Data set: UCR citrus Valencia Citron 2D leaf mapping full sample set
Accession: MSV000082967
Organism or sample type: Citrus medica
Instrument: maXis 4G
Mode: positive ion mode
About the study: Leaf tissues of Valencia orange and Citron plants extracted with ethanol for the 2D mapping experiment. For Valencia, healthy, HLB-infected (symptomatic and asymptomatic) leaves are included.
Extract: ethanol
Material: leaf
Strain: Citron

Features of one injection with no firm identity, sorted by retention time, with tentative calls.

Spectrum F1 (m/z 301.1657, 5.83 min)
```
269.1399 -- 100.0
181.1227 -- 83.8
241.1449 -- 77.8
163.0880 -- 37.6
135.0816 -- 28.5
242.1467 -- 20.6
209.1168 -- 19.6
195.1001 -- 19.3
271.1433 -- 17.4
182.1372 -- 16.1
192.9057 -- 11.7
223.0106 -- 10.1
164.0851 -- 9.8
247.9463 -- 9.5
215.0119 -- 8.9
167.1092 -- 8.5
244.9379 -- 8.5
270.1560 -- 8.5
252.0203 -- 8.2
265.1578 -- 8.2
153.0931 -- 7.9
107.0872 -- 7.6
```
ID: Best ion formula, uncertain: C15H25O6+. Another ion of the same compound would help confirm this.
Fragment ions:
181.1227 C11H17O2+
195.1001 C11H15O3+
209.1168 C12H17O3+ loss of C3H8O3
269.1399 C14H21O5+ loss of CH4O

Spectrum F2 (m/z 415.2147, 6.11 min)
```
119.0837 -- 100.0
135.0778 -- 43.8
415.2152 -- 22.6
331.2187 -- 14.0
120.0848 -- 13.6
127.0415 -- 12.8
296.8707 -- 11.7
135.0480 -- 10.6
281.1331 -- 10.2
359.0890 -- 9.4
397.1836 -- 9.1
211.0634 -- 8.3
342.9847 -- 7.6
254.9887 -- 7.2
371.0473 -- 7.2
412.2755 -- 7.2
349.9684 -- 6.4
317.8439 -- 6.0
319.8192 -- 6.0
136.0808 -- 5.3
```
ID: Composition C24H31O6+; not identified further. A better scan would help confirm this. Some main peaks are unassigned, so the spectrum may be mixed.

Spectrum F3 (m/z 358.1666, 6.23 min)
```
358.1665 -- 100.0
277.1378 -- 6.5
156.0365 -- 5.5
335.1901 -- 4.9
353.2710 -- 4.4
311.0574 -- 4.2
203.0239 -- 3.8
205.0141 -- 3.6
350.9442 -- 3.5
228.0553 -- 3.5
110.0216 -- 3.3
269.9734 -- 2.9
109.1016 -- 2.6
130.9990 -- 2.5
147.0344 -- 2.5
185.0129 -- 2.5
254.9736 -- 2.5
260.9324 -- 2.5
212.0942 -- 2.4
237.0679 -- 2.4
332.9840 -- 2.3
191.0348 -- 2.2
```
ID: Unassigned.

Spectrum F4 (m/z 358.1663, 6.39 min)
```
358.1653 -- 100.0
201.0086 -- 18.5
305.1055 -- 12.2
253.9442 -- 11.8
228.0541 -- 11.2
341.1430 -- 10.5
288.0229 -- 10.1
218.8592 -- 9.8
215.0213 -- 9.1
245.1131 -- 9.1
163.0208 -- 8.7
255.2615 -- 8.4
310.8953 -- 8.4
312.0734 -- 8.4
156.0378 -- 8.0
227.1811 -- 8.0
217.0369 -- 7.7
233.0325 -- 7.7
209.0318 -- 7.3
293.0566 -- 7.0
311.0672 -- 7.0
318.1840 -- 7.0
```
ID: Tentatively Trelagliptin, Cn1c(=O)cc(N2CCCC(N)C2)n(Cc2cc(F)ccc2C#N)c1=O (C18H20FN5O2, [M+H]+).

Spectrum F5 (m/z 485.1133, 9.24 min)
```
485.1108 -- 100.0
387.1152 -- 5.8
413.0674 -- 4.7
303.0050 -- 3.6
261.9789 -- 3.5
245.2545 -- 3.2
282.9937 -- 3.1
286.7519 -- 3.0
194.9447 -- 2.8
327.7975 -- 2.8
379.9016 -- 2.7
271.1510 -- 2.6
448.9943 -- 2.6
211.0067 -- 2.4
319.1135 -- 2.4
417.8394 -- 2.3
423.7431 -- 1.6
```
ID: Best ion formula, uncertain: C23H21F3N2NaO3S+. Another ion of the same compound would help confirm this.

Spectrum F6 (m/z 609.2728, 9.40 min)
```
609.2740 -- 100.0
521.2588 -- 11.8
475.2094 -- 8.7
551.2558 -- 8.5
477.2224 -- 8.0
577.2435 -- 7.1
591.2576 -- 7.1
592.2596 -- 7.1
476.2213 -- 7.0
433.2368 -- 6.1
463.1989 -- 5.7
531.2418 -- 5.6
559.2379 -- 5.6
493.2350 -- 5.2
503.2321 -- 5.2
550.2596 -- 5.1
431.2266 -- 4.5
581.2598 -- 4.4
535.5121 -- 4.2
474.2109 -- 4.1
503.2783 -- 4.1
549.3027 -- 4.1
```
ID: Best ion formula, uncertain: C35H37N4O6+. Likely class: Tetrapyrroles and derivatives.
Fragment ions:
433.2368 C29H29N4+
476.2213 C32H30NO3+
477.2224 C29H33O6+
503.2321 C33H31N2O3+
503.2783 C33H35N4O+
531.2418 C33H31N4O3+ loss of C2H6O3
551.2558 C34H35N2O5+ loss of CH2N2O
577.2435 C34H33N4O5+ loss of CH4O
591.2576 C35H35N4O5+ loss of H2O
609.2740 precursor

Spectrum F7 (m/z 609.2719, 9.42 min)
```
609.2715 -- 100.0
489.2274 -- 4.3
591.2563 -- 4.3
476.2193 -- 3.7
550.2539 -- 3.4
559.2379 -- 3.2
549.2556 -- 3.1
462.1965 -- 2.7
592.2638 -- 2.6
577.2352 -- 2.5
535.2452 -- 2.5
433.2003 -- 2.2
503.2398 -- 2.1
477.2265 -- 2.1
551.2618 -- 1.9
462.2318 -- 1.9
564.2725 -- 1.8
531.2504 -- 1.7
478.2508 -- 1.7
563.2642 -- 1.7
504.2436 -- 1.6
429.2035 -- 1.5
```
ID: Best ion formula, uncertain: C35H37N4O6+. Likely class: Tetrapyrroles and derivatives.
Structure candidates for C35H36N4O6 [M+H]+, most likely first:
7% CCC1(C)C(=O)c2cc3[nH]c4c(c5nc(cc6[nH]c(cc1n2)c(C=CC(=O)O)c6C)C(C)C5CCC(=O)OC)CC(=O)c4c3C
6% CCC1(C)C(=O)c2cc3[nH]c(cc4nc(c5c6[nH]c(cc1n2)c(C)c6C(=O)C5)C(CCC(=O)OC)C4C)c(C)c3C=CC(=O)O
87% something else
Fragment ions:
462.1965 C33H24N3+
477.2265 C30H29N4O2+
478.2508 C31H32N3O2+
504.2436 C29H34N3O5+
551.2618 C33H35N4O4+ loss of C2H2O2
563.2642 C34H35N4O4+ loss of CH2O2
591.2563 C35H35N4O5+ loss of H2O
609.2715 precursor

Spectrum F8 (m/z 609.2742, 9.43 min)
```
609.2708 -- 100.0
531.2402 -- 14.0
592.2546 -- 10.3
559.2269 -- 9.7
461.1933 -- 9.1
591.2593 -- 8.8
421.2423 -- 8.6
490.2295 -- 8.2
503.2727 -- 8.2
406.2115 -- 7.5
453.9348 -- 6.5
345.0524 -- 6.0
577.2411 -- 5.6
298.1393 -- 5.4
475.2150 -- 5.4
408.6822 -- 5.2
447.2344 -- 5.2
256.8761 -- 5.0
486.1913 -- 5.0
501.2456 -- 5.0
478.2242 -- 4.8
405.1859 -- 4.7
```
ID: Best ion formula, uncertain: C35H37N4O6+. A better scan would help confirm this.
Fragment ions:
298.1393 C13H20N3O5+
405.1859 C29H25O2+
406.2115 C24H28N3O3+
475.2150 C30H27N4O2+
486.1913 C29H28NO6+
490.2295 C28H32N3O5+
501.2456 C29H33N4O4+
531.2402 C33H31N4O3+ loss of C2H6O3
577.2411 C34H33N4O5+ loss of CH4O
591.2593 C35H35N4O5+ loss of H2O
609.2708 precursor
